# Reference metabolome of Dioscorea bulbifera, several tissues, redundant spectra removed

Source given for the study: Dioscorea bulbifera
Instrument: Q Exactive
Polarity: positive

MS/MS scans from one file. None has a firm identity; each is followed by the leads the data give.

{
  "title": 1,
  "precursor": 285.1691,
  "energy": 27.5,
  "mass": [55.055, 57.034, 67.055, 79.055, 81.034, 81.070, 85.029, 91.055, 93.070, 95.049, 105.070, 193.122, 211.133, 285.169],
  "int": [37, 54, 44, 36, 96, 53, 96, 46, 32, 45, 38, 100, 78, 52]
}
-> Likely formula C15H24O5 ([M+H]+, ion C15H25O5+).
Peak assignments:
- 285.169 = C15H25O5+ (precursor)
- 211.133 = C12H19O3+ (C3H6O2 lost)
- 193.122 = C12H17O2+ (C3H8O3 lost)
- 105.070 = C8H9+ (C7H16O5 lost)
- 95.049 = C6H7O+ (C9H18O4 lost)
- 93.070 = C7H9+ (C8H16O5 lost)
- 91.055 = C7H7+ (C8H18O5 lost)
- 85.029 = C4H5O2+
- 81.070 = C6H9+
- 81.034 = C5H5O+
- 79.055 = C6H7+
- 67.055 = C5H7+
- 57.034 = C3H5O+
- 55.055 = C4H7+
Candidates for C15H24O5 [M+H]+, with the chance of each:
- O=C(CCCCCCCc1ccco1)OCC(O)CO (in silico), p=0.11
- CCC=CCC1C(=O)CCC1CC(=O)OCC(O)CO, p=0.10
- something else, p=0.79

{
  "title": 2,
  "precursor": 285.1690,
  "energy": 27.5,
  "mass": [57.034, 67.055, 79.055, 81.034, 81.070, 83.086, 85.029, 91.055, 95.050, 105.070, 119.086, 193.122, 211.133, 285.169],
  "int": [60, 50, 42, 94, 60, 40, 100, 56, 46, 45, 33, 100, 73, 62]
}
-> Likely formula C15H24O5 ([M+H]+, ion C15H25O5+). Class: Fatty Acyls.
Peak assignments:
- 285.169 = C15H25O5+ (precursor)
- 211.133 = C12H19O3+ (C3H6O2 lost)
- 193.122 = C12H17O2+ (C3H8O3 lost)
- 119.086 = C9H11+ (C6H14O5 lost)
- 105.070 = C8H9+ (C7H16O5 lost)
- 95.050 = C6H7O+ (C9H18O4 lost)
- 91.055 = C7H7+ (C8H18O5 lost)
- 85.029 = C4H5O2+
- 83.086 = C6H11+
- 81.070 = C6H9+
- 81.034 = C5H5O+
- 79.055 = C6H7+
- 67.055 = C5H7+
- 57.034 = C3H5O+
Candidates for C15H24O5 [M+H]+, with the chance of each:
- O=C(CCCCCCCc1ccco1)OCC(O)CO (in silico), p=0.11
- CCC=CCC1C(=O)CCC1CC(=O)OCC(O)CO, p=0.10
- something else, p=0.79

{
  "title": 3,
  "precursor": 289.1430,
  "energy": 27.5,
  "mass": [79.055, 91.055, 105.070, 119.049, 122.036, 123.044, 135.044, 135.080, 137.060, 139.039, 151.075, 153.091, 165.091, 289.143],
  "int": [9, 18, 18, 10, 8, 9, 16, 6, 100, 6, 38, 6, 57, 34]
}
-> Tentatively 4-[2-(3,5-dimethoxyphenyl)ethyl]-2-methoxyphenol, COc1cc(CCc2ccc(O)c(OC)c2)cc(OC)c1 or a related isomer (C17H20O4, [M+H]+). Class: Stilbenes.
Peak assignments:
- 289.143 = C17H21O4+ (precursor)
- 165.091 = C10H13O2+ (C7H8O2 lost)
- 153.091 = C9H13O2+ (C8H8O2 lost)
- 151.075 = C9H11O2+ (C8H10O2 lost)
- 139.039 = C7H7O3+ (C10H14O lost)
- 137.060 = C8H9O2+ (C9H12O2 lost)
- 135.080 = C9H11O+ (C8H10O3 lost)
- 135.044 = C8H7O2+ (C9H14O2 lost)
- 123.044 = C7H7O2+ (C10H14O2 lost)
- 119.049 = C8H7O+ (C9H14O3 lost)
- 105.070 = C8H9+ (C9H12O4 lost)
- 91.055 = C7H7+ (C10H14O4 lost)
- 79.055 = C6H7+
Candidates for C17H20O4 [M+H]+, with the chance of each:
- 4-[2-(3,5-dimethoxyphenyl)ethyl]-2-methoxyphenol, COc1cc(CCc2ccc(O)c(OC)c2)cc(OC)c1, p=0.29
- something else, p=0.71

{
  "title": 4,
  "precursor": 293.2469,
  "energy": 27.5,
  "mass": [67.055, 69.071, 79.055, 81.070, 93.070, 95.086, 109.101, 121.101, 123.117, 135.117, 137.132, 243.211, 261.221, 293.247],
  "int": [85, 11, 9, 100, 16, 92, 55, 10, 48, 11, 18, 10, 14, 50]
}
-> Tentatively the lipid FA 18:3 methyl ester (C19H32O2, [M+H]+).
Peak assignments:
- 293.247 = C19H33O2+ (precursor)
- 261.221 = C18H29O+ (CH4O lost)
- 243.211 = C18H27+ (CH6O2 lost)
- 137.132 = C10H17+ (C9H16O2 lost)
- 135.117 = C10H15+ (C9H18O2 lost)
- 123.117 = C9H15+ (C10H18O2 lost)
- 121.101 = C9H13+ (C10H20O2 lost)
- 109.101 = C8H13+ (C11H20O2 lost)
- 95.086 = C7H11+ (C12H22O2 lost)
- 93.070 = C7H9+
- 81.070 = C6H9+
- 79.055 = C6H7+
- 69.071 = C5H9+
- 67.055 = C5H7+

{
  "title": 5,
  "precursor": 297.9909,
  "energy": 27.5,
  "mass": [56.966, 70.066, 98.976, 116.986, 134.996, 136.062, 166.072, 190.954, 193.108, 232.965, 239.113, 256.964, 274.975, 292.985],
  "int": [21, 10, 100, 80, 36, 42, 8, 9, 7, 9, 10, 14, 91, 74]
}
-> Likely inorganic or metal-containing ion.

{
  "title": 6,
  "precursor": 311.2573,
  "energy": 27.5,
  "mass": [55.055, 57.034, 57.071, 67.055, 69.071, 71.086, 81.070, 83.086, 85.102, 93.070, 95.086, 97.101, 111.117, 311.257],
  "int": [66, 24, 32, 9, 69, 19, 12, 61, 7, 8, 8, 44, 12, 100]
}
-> Tentatively the lipid MG 16:1 (C19H36O4, [M+H-H2O]+).
Peak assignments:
- 311.257 = C19H35O3+ (precursor)
- 111.117 = C8H15+
- 97.101 = C7H13+
- 95.086 = C7H11+
- 93.070 = C7H9+
- 85.102 = C6H13+
- 83.086 = C6H11+
- 81.070 = C6H9+
- 71.086 = C5H11+
- 69.071 = C5H9+
- 67.055 = C5H7+
- 57.071 = C4H9+
- 57.034 = C3H5O+
- 55.055 = C4H7+

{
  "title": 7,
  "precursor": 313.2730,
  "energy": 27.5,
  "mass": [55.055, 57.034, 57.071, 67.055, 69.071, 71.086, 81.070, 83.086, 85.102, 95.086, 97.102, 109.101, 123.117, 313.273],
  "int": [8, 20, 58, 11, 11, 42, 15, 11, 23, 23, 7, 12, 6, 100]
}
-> Likely the lipid MG 16:0 (C19H38O4, [M+H-H2O]+).
Peak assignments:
- 313.273 = C19H37O3+ (precursor)
- 123.117 = C9H15+ (C10H22O3 lost)
- 109.101 = C8H13+
- 97.102 = C7H13+
- 95.086 = C7H11+
- 85.102 = C6H13+
- 83.086 = C6H11+
- 81.070 = C6H9+
- 71.086 = C5H11+
- 69.071 = C5H9+
- 67.055 = C5H7+
- 57.071 = C4H9+
- 57.034 = C3H5O+
- 55.055 = C4H7+

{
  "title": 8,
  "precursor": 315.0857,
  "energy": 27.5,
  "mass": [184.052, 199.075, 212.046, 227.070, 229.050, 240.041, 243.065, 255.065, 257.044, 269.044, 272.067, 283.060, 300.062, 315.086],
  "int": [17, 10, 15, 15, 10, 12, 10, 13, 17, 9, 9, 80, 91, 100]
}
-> Tentatively 3'-Hydroxy-8-O-methylretusin, COc1ccc(-c2coc3c(OC)c(O)ccc3c2=O)cc1O or a related isomer (C17H14O6, [M+H]+). Class: Isoflavonoids.
Peak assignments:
- 315.086 = C17H15O6+ (precursor)
- 300.062 = C16H12O6+•
- 283.060 = C16H11O5+ (CH4O lost)
- 269.044 = C15H9O5+ (C2H6O lost)
- 257.044 = C14H9O5+ (C3H6O lost)
- 255.065 = C15H11O4+ (C2H4O2 lost)
- 243.065 = C14H11O4+ (C3H4O2 lost)
- 240.041 = C14H8O4+•
- 229.050 = C13H9O4+ (C4H6O2 lost)
- 227.070 = C14H11O3+ (C3H4O3 lost)
- 212.046 = C13H8O3+•
- 199.075 = C13H11O2+ (C4H4O4 lost)
- 184.052 = C12H8O2+•

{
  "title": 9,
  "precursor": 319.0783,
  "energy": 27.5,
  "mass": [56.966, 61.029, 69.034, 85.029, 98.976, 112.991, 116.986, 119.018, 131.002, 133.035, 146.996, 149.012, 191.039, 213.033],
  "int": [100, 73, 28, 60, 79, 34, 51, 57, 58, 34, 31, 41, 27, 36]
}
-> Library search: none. Formula: undetermined. Fragments with one fitting formula: 85.029 C4H5O2+.

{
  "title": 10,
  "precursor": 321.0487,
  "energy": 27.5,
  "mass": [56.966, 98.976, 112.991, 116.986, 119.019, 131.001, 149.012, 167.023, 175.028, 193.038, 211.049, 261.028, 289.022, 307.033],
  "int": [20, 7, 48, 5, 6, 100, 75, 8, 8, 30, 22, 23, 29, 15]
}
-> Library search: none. Formula: undetermined. Neutral losses: CH4O to 289.022, C2H4O2 to 261.028.

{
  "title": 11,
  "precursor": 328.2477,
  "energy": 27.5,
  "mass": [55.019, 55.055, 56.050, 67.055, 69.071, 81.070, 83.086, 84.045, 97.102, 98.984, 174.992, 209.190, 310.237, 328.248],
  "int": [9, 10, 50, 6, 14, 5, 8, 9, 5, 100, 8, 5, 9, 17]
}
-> Best ion formula, uncertain: C18H34NO4+. Much of the strong signal is not assigned to this ion.

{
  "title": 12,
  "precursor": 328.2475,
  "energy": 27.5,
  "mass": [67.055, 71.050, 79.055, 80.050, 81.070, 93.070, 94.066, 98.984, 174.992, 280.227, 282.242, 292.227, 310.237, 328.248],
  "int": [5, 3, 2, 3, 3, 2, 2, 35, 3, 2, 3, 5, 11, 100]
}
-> Likely formula C18H33NO4 ([M+H]+, ion C18H34NO4+).

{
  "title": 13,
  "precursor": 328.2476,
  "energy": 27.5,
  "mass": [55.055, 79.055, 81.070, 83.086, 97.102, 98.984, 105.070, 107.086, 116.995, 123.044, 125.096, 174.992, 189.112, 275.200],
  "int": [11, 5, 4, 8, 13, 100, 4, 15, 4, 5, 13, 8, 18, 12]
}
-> Composition C18H34NO4+; not identified further. Much of the strong signal is not assigned to this ion.

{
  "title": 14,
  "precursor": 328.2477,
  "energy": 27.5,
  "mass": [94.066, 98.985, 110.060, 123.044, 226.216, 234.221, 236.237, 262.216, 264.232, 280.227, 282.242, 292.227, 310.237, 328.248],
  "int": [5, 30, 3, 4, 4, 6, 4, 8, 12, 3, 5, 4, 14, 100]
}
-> Composition C18H34NO4+; not identified further.
Peak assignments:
- 328.248 = C18H34NO4+ (precursor)
- 310.237 = C18H32NO3+ (H2O lost)
- 292.227 = C18H30NO2+ (2 H2O lost)
- 282.242 = C17H32NO2+ (CH2O2 lost)
- 280.227 = C17H30NO2+ (CH4O2 lost)
- 264.232 = C17H30NO+ (CH2O2 + H2O lost)
- 262.216 = C17H28NO+ (CH6O3 lost)
- 236.237 = C16H30N+ (C2H4O4 lost)
- 234.221 = C16H28N+ (C2H6O4 lost)
- 226.216 = C14H28NO+ (C4H6O3 lost)
- 123.044 = C7H7O2+
- 110.060 = C6H8NO+
- 94.066 = C6H8N+

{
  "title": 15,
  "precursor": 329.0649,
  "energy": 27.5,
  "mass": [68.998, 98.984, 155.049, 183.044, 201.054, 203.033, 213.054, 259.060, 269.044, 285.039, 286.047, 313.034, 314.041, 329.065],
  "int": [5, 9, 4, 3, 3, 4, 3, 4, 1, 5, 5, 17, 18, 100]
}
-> Likely formula C17H12O7 ([M+H]+, ion C17H13O7+).
Peak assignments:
- 329.065 = C17H13O7+ (precursor)
- 314.041 = C16H10O7+•
- 313.034 = C16H9O7+ (CH4 lost)
- 286.047 = C15H10O6+•
- 285.039 = C15H9O6+ (C2H4O lost)
- 269.044 = C15H9O5+ (C2H4O2 lost)
- 259.060 = C14H11O5+ (C3H2O2 lost)
- 213.054 = C13H9O3+ (C4H4O4 lost)
- 203.033 = C11H7O4+ (C6H6O3 lost)
- 201.054 = C12H9O3+ (C5H4O4 lost)
- 183.044 = C12H7O2+ (C5H6O5 lost)
- 155.049 = C11H7O+ (C6H6O6 lost)
- 68.998 = C3HO2+

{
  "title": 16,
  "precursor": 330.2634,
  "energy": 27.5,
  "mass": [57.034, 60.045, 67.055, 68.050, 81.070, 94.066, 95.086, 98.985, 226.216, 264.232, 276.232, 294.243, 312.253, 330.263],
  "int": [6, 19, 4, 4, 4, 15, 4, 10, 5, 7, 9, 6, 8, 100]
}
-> Likely formula C18H35NO4 ([M+H]+, ion C18H36NO4+).
Peak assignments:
- 330.263 = C18H36NO4+ (precursor)
- 312.253 = C18H34NO3+ (H2O lost)
- 294.243 = C18H32NO2+ (2 H2O lost)
- 276.232 = C18H30NO+ (3 H2O lost)
- 264.232 = C17H30NO+ (CH6O3 lost)
- 226.216 = C14H28NO+ (C4H8O3 lost)
- 95.086 = C7H11+
- 94.066 = C6H8N+
- 81.070 = C6H9+
- 68.050 = C4H6N+
- 67.055 = C5H7+
- 60.045 = C2H6NO+
- 57.034 = C3H5O+

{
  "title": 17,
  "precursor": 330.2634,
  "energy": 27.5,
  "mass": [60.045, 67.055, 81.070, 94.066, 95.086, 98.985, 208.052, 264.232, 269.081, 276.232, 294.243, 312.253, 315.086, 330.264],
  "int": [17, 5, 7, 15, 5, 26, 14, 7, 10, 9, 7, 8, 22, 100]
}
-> Composition C18H36NO4+; not identified further.
Peak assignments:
- 330.264 = C18H36NO4+ (precursor)
- 312.253 = C18H34NO3+ (H2O lost)
- 294.243 = C18H32NO2+ (2 H2O lost)
- 276.232 = C18H30NO+ (3 H2O lost)
- 264.232 = C17H30NO+ (CH6O3 lost)
- 95.086 = C7H11+
- 94.066 = C6H8N+
- 81.070 = C6H9+
- 67.055 = C5H7+
- 60.045 = C2H6NO+

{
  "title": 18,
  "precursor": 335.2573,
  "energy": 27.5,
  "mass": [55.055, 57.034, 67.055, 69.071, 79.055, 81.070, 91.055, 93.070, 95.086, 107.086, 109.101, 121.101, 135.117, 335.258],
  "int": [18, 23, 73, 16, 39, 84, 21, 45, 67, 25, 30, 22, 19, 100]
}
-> Tentatively the lipid MG 18:3 (C21H36O4, [M+H-H2O]+).
Peak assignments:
- 335.258 = C21H35O3+ (precursor)
- 135.117 = C10H15+
- 121.101 = C9H13+
- 109.101 = C8H13+
- 107.086 = C8H11+
- 95.086 = C7H11+
- 93.070 = C7H9+
- 91.055 = C7H7+
- 81.070 = C6H9+
- 79.055 = C6H7+
- 69.071 = C5H9+
- 67.055 = C5H7+
- 57.034 = C3H5O+
- 55.055 = C4H7+

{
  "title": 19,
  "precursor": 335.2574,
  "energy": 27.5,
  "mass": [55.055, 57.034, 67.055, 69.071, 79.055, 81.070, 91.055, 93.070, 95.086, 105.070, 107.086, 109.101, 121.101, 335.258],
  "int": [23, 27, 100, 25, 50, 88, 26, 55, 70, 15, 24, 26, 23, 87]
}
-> Tentatively the lipid MG 18:3 (C21H36O4, [M+H-H2O]+).
Peak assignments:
- 335.258 = C21H35O3+ (precursor)
- 121.101 = C9H13+
- 109.101 = C8H13+
- 107.086 = C8H11+
- 105.070 = C8H9+
- 95.086 = C7H11+
- 93.070 = C7H9+
- 91.055 = C7H7+
- 81.070 = C6H9+
- 79.055 = C6H7+
- 69.071 = C5H9+
- 67.055 = C5H7+
- 57.034 = C3H5O+
- 55.055 = C4H7+

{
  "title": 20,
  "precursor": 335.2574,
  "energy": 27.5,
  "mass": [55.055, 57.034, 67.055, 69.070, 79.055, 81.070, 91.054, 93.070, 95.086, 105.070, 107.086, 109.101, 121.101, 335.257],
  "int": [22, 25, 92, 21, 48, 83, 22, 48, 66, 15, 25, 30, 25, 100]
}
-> Tentatively the lipid MG 18:3 (C21H36O4, [M+H-H2O]+).
Peak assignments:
- 335.257 = C21H35O3+ (precursor)
- 121.101 = C9H13+
- 109.101 = C8H13+
- 107.086 = C8H11+
- 105.070 = C8H9+
- 95.086 = C7H11+
- 93.070 = C7H9+
- 91.054 = C7H7+
- 81.070 = C6H9+
- 79.055 = C6H7+
- 69.070 = C5H9+
- 67.055 = C5H7+
- 57.034 = C3H5O+
- 55.055 = C4H7+

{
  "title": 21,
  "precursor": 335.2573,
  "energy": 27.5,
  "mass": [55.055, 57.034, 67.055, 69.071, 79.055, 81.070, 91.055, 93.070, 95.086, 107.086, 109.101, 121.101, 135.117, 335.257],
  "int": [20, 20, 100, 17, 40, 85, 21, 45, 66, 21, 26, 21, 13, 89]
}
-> Tentatively the lipid MG 18:3 (C21H36O4, [M+H-H2O]+).
Peak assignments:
- 335.257 = C21H35O3+ (precursor)
- 135.117 = C10H15+
- 121.101 = C9H13+
- 109.101 = C8H13+
- 107.086 = C8H11+
- 95.086 = C7H11+
- 93.070 = C7H9+
- 91.055 = C7H7+
- 81.070 = C6H9+
- 79.055 = C6H7+
- 69.071 = C5H9+
- 67.055 = C5H7+
- 57.034 = C3H5O+
- 55.055 = C4H7+

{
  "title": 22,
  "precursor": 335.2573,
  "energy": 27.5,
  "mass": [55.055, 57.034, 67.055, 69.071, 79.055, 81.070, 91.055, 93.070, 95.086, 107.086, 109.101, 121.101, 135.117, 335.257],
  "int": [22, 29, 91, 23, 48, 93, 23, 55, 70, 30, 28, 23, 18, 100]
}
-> Tentatively the lipid MG 18:3 (C21H36O4, [M+H-H2O]+).
Peak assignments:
- 335.257 = C21H35O3+ (precursor)
- 135.117 = C10H15+
- 121.101 = C9H13+
- 109.101 = C8H13+
- 107.086 = C8H11+
- 95.086 = C7H11+
- 93.070 = C7H9+
- 91.055 = C7H7+
- 81.070 = C6H9+
- 79.055 = C6H7+
- 69.071 = C5H9+
- 67.055 = C5H7+
- 57.034 = C3H5O+
- 55.055 = C4H7+

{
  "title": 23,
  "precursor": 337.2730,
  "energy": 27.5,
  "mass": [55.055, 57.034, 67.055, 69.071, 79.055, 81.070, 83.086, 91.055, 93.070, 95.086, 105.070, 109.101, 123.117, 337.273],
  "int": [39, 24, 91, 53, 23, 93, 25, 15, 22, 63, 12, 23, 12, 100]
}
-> Likely the lipid MG 18:2 (C21H38O4, [M+H-H2O]+).
Peak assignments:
- 337.273 = C21H37O3+ (precursor)
- 123.117 = C9H15+
- 109.101 = C8H13+
- 105.070 = C8H9+
- 95.086 = C7H11+
- 93.070 = C7H9+
- 91.055 = C7H7+
- 83.086 = C6H11+
- 81.070 = C6H9+
- 79.055 = C6H7+
- 69.071 = C5H9+
- 67.055 = C5H7+
- 57.034 = C3H5O+
- 55.055 = C4H7+

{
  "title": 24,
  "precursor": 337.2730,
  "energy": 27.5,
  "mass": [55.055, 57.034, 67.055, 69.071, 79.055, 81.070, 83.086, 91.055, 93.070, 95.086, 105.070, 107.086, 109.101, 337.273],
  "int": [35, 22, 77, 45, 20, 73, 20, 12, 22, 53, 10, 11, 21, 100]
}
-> Likely the lipid MG 18:2 (C21H38O4, [M+H-H2O]+).
Peak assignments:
- 337.273 = C21H37O3+ (precursor)
- 109.101 = C8H13+
- 107.086 = C8H11+
- 105.070 = C8H9+
- 95.086 = C7H11+
- 93.070 = C7H9+
- 91.055 = C7H7+
- 83.086 = C6H11+
- 81.070 = C6H9+
- 79.055 = C6H7+
- 69.071 = C5H9+
- 67.055 = C5H7+
- 57.034 = C3H5O+
- 55.055 = C4H7+

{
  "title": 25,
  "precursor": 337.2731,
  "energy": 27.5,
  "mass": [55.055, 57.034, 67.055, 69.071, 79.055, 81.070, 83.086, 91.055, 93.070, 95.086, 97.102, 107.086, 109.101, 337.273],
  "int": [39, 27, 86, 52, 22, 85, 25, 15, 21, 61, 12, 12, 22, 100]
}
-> Likely the lipid MG 18:2 (C21H38O4, [M+H-H2O]+).
Peak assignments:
- 337.273 = C21H37O3+ (precursor)
- 109.101 = C8H13+
- 107.086 = C8H11+
- 97.102 = C7H13+
- 95.086 = C7H11+
- 93.070 = C7H9+
- 91.055 = C7H7+
- 83.086 = C6H11+
- 81.070 = C6H9+
- 79.055 = C6H7+
- 69.071 = C5H9+
- 67.055 = C5H7+
- 57.034 = C3H5O+
- 55.055 = C4H7+

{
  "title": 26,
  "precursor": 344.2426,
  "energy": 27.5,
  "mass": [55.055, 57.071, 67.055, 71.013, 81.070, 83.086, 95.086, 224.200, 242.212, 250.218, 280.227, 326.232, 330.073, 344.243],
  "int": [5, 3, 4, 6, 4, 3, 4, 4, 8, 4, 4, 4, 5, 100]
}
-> Likely formula C18H33NO5 ([M+H]+, ion C18H34NO5+).
Peak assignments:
- 344.243 = C18H34NO5+ (precursor)
- 326.232 = C18H32NO4+ (H2O lost)
- 280.227 = C17H30NO2+ (CH2O2 + H2O lost)
- 242.212 = C14H28NO2+ (C4H6O3 lost)
- 224.200 = C14H26NO+ (C4H8O4 lost)
- 95.086 = C7H11+
- 83.086 = C6H11+
- 81.070 = C6H9+
- 71.013 = C3H3O2+
- 67.055 = C5H7+
- 57.071 = C4H9+
- 55.055 = C4H7+

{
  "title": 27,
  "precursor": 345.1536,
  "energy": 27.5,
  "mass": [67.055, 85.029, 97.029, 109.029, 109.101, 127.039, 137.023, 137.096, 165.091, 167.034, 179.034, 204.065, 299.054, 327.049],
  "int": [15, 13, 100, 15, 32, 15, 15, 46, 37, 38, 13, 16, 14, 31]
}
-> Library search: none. Tentative formulas, best first: C16H25O8+ (score 0.60, explains 66%). The first would be C16H24O8 as [M+H]+. Under C16H25O8+: fragment formulas: 179.034 C9H7O4+, 167.034 C8H7O4+, 165.091 C10H13O2+, 137.096 C9H13O+, 137.023 C7H5O3+, 127.039 C6H7O3+, 109.101 C8H13+, 109.029 C6H5O2+, 97.029 C5H5O2+, 85.029 C4H5O2+, 67.055 C5H7+. Neutral losses: C6H12O6 to 165.091.

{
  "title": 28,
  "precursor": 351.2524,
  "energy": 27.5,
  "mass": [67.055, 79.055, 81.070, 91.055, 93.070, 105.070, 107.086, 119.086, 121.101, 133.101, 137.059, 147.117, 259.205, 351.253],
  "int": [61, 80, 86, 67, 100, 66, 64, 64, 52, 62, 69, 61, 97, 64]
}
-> Likely formula C21H34O4 ([M+H]+, ion C21H35O4+).
Peak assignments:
- 351.253 = C21H35O4+ (precursor)
- 259.205 = C18H27O+ (C3H8O3 lost)
- 147.117 = C11H15+
- 137.059 = C8H9O2+
- 133.101 = C10H13+
- 121.101 = C9H13+
- 119.086 = C9H11+
- 107.086 = C8H11+
- 105.070 = C8H9+
- 93.070 = C7H9+
- 91.055 = C7H7+
- 81.070 = C6H9+
- 79.055 = C6H7+
- 67.055 = C5H7+

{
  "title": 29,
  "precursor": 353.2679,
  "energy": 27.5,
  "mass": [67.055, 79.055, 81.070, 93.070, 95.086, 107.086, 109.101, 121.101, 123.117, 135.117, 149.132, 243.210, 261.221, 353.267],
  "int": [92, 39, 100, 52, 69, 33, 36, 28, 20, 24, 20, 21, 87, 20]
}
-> Tentatively the lipid MG 18:3 (C21H36O4, [M+H]+).
Peak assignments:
- 353.267 = C21H37O4+ (precursor)
- 261.221 = C18H29O+ (C3H8O3 lost)
- 243.210 = C18H27+ (C3H10O4 lost)
- 149.132 = C11H17+
- 135.117 = C10H15+
- 123.117 = C9H15+
- 121.101 = C9H13+
- 109.101 = C8H13+
- 107.086 = C8H11+
- 95.086 = C7H11+
- 93.070 = C7H9+
- 81.070 = C6H9+
- 79.055 = C6H7+
- 67.055 = C5H7+
